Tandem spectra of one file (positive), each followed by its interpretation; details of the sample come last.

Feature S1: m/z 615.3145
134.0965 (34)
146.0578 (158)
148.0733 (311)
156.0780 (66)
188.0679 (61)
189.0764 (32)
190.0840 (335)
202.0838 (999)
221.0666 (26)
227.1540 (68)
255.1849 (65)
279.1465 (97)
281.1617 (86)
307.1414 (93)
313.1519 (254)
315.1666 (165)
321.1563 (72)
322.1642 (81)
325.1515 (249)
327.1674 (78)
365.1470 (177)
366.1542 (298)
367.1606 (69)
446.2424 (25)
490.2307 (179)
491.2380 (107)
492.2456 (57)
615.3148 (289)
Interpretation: Main product ions: 490.2307 C26H33N3NaO5+, 315.1666 C13H23N4O5+, 202.0838 C10H13NNaO2+, 190.0840 C9H13NNaO2+, 148.0733 C7H11NNaO+, 146.0578 C7H9NNaO+. Tentatively Urobilinogen, CCC1=C(C)C(Cc2[nH]c(Cc3[nH]c(CC4NC(=O)C(C)=C4CC)c(C)c3CCC(=O)O)c(CCC(=O)O)c2C)NC1=O (C33H44N4O6, [M+Na]+). Likely class: Tetrapyrroles and derivatives. (p = 0.64). Retention 3.8 min.
Structure candidates for C33H44N4O6 [M+Na]+, most likely first: Urobilinogen, CCC1=C(C)C(Cc2[nH]c(Cc3[nH]c(CC4NC(=O)C(C)=C4CC)c(C)c3CCC(=O)O)c(CCC(=O)O)c2C)NC1=O: 64% | CCC1=C(C)C(Cc2[nH]c(Cc3[nH]c(CC4NC(=O)C(CC)=C4C)c(C)c3CCC(=O)O)c(CCC(=O)O)c2C)NC1=O: 4% | not listed: 32%

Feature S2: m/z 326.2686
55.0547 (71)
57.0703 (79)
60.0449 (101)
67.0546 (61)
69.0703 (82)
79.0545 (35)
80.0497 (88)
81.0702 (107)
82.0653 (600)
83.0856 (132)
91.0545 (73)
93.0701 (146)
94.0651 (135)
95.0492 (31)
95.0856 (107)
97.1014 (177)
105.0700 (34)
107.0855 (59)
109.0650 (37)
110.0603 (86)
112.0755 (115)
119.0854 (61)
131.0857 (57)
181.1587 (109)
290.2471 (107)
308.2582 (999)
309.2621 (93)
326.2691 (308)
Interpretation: Precursor loses H2O to 308.2582, 2 H2O to 290.2471. Tentatively the lipid SPB 19:3;O3 (C19H35NO3, [M+H]+). (p = 0.74). Retention 3.9 min.

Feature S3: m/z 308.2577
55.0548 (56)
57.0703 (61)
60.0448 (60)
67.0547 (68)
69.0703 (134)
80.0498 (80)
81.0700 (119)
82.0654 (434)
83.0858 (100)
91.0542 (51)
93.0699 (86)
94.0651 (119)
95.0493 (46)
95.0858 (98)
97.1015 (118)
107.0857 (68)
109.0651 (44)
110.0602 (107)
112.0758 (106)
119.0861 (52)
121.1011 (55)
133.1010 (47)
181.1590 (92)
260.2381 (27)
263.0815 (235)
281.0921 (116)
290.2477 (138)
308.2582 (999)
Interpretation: Precursor loses H2O to 290.2477. Tentative composition C19H34NO2+. A better scan would help confirm this. (p = 0.86). Retention 3.9 min.
Structure candidates for C19H33NO2 [M+H]+, most likely first: CCC=C(C)C(O)CC(C)C=C1CN2CCCC2C(C)(O)C1: 13% | 3-methyl-4-tridecyl-1H-pyrrole-2-carboxylic acid, CCCCCCCCCCCCCc1c[nH]c(C(=O)O)c1C: 7% | COC(C(C)C(C)C(O)C1=CCC(C)C=C1)C1CCCN1C: 6% | not listed: 74%

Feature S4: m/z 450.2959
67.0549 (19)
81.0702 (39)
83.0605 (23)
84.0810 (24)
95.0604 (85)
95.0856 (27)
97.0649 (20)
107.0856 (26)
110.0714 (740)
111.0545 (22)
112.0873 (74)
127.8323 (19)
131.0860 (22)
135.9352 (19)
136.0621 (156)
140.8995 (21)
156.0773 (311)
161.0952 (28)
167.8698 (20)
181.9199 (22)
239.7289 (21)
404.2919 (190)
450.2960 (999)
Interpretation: Precursor loses CH2O2 to 404.2919. Assigned ions: 404.2919 C23H38N3O3+, 156.0773 C6H10N3O2+, 110.0714 C5H8N3+. Ion C24H40N3O5+, likely [M+H]+ of C24H39N3O5; structure open. Likely class: Carboxylic acids and derivatives. (p = 0.75). Retention 3.9 min.

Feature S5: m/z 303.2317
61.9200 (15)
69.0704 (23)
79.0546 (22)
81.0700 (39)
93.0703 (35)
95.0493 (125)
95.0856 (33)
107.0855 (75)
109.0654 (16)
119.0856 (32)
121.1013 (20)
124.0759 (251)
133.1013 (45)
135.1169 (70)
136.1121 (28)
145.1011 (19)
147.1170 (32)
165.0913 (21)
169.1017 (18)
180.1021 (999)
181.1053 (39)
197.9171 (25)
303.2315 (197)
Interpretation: Tentative composition C20H31O2+. This spectrum alone may not be enough to confirm it. Much of the strong signal is not assigned to this ion. Retention 4.0 min.

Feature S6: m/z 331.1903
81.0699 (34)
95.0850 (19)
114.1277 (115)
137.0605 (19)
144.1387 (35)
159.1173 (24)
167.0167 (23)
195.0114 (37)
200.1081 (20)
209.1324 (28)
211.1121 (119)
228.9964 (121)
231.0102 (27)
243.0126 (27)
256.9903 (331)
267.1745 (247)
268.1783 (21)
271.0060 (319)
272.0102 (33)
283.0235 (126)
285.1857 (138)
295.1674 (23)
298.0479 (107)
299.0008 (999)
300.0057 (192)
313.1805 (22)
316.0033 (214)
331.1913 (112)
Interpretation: Precursor loses CH2O2 to 285.1857, CH2O2 + H2O to 267.1745. Main product ions: 285.1857 C19H25O2+, 267.1745 C19H23O+, 211.1121 C15H15O+. Tentative composition C20H27O4+. Much of the strong signal is not assigned to this ion. Retention 4.0 min.

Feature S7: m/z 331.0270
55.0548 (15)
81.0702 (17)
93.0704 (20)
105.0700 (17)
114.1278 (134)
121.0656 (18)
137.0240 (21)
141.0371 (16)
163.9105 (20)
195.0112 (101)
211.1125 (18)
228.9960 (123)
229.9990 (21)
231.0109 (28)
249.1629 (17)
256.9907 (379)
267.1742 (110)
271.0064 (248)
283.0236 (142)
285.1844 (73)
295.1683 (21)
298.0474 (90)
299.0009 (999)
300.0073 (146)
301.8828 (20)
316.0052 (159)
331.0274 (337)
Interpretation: Precursor loses CH4O to 299.0009, CH4S to 283.0236, C2H4O2 to 271.0064. Low-mass fragments fit 114.1278 C7H16N+. No confident formula. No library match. Retention 4.0 min.

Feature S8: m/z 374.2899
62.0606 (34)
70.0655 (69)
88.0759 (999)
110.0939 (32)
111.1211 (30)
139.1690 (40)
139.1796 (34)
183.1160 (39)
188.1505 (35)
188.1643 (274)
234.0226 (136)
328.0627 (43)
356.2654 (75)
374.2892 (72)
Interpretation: Tentative composition C20H40NO5+. A better scan would help confirm this. (p = 0.69). Retention 4.0 min.
Structure candidates, most likely first: PGF1alpha (LMFA03010137), CCCCCC(O)C=CC1C(O)CC(O)C1CCCCCCC(=O)O as [M+NH4]+: 14% | 16-[2-(2-hydroxyethoxy)ethylamino]-16-oxohexadecanoic acid, O=C(O)CCCCCCCCCCCCCCC(=O)NCCOCCO as [M+H]+: 4% | not listed: 82%

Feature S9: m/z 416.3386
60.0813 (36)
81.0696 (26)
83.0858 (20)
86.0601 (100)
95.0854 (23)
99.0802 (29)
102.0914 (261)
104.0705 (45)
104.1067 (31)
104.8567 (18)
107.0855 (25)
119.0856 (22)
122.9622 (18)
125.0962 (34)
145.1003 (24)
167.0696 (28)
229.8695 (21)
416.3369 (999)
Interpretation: Fragments: 125.0962 C8H13O+, 104.1067 C5H14NO+, 104.0705 C4H10NO2+, 102.0914 C5H12NO+, 86.0601 C4H8NO+, 60.0813 C3H10N+. Tentative composition C23H46NO5+. (p = 0.85). Retention 4.0 min.

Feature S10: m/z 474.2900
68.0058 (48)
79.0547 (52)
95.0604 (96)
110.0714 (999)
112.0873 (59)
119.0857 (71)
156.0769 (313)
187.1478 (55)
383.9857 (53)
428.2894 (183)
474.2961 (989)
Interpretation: Low-mass fragments fit 156.0769 C6H10N3O2+, 119.0857 C9H11+, 112.0873 C5H10N3+, 110.0714 C5H8N3+, 95.0604 C5H7N2+. Often a marker: 110.0714 (histidine immonium); isomers are possible. No confident formula. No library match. Retention 4.0 min.

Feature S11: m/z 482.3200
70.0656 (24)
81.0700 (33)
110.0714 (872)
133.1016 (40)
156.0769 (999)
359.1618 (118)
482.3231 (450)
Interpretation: Tentative composition C25H44N3O6+. A better scan would help confirm this. (p = 0.66). Retention 4.0 min.

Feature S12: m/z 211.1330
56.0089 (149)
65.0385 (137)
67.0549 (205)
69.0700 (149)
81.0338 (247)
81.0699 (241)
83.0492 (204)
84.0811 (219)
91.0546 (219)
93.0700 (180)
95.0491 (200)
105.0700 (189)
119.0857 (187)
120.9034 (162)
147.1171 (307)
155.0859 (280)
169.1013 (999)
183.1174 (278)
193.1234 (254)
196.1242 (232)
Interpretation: Precursor loses H2O to 193.1234, CH2O2 + H2O to 147.1171. Low-mass fragments fit 147.1171 C11H15+, 91.0546 C7H7+, 81.0699 C6H9+, 81.0338 C5H5O+, 67.0549 C5H7+. Often a marker: 91.0546 (benzyl or tropylium); isomers are possible. No confident formula. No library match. Retention 4.1 min.

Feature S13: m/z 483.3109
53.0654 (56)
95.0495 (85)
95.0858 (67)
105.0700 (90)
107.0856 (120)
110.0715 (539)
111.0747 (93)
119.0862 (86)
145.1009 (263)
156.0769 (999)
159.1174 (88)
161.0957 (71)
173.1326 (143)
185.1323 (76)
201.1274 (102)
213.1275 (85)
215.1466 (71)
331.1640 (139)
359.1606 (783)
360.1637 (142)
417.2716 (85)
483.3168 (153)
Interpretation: Low-mass fragments fit 173.1326 C13H17+, 156.0769 C6H10N3O2+, 145.1009 C11H13+, 110.0715 C5H8N3+, 107.0856 C8H11+. Often a marker: 110.0715 (histidine immonium); isomers are possible. No confident formula. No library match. Retention 4.1 min.

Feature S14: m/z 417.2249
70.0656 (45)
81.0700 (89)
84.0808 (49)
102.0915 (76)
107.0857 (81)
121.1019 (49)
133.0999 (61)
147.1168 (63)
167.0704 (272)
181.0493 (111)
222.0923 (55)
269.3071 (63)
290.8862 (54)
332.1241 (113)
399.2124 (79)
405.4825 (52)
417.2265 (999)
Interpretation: Low-mass fragments fit 147.1168 C11H15+, 121.1019 C9H13+, 107.0857 C8H11+, 102.0915 C5H12NO+, 81.0700 C6H9+. No confident formula. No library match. Retention 4.1 min.

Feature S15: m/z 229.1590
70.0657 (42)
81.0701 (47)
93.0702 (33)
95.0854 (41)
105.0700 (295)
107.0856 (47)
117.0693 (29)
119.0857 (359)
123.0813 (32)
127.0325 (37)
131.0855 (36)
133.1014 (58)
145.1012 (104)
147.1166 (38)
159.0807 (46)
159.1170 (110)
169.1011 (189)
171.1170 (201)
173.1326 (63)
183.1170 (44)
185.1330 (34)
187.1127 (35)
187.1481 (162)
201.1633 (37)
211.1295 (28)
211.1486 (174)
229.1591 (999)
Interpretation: Precursor loses H2O to 211.1486, CO to 201.1633, C2H2O to 187.1481, C2H6O to 183.1170. Low-mass fragments fit 171.1170 C13H15+, 169.1011 C13H13+, 159.1170 C12H15+, 119.0857 C9H11+, 105.0700 C8H9+. No confident formula. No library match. Retention 4.1 min.

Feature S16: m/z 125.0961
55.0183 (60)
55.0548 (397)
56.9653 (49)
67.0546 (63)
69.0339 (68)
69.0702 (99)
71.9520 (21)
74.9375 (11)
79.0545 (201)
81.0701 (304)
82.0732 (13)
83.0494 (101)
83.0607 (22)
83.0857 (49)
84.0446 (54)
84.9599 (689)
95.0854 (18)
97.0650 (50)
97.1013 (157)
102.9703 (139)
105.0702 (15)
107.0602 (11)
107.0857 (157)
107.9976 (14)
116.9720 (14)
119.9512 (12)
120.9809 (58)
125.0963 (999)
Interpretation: Precursor loses H2O to 107.0857, CO to 97.1013, C3H6 to 83.0494, C2H6O to 79.0545. Fragment formulas: 107.0857 C8H11+, 81.0701 C6H9+, 79.0545 C6H7+, 55.0548 C4H7+. Ion C8H13O+, likely [M+H]+ of C8H12O; structure open. (p = 0.75). Retention 4.1 min.

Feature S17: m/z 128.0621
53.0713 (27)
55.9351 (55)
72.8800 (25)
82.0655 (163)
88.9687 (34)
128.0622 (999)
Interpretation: Likely inorganic or metal-containing ion. A better scan would help confirm this. (p = 0.78). Retention 4.1 min.

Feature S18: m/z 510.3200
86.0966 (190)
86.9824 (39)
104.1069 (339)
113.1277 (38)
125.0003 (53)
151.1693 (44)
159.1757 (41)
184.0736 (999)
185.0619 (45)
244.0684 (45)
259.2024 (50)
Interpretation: Tentatively the lipid LPC 16:1;O (C24H48NO8P, [M+H]+). (p = 0.93). Retention 4.1 min.

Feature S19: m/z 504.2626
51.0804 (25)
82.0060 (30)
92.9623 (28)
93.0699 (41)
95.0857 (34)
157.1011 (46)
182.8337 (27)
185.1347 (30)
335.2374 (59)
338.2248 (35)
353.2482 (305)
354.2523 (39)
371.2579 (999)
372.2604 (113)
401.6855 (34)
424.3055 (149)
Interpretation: Precursor loses SO3 to 424.3055. Fragment formulas: 424.3055 C24H42NO5+, 157.1011 C12H13+, 93.0699 C7H9+. Ion C24H42NO8S+, likely [M+NH4]+ of C24H38O8S; structure open. Retention 4.2 min.

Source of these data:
Sample origin: Mus musculus
Acquired on: Q Exactive
Social defeat: SD
Treatment: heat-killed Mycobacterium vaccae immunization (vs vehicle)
Material: feces
Method: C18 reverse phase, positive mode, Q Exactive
Setting: chronic disruption of rhythms
Strain: C57BL/6N
Latitude and longitude as deposited: 40.10 N, 107.25 W
Time: day 62
Title: ONR Primary - Stool
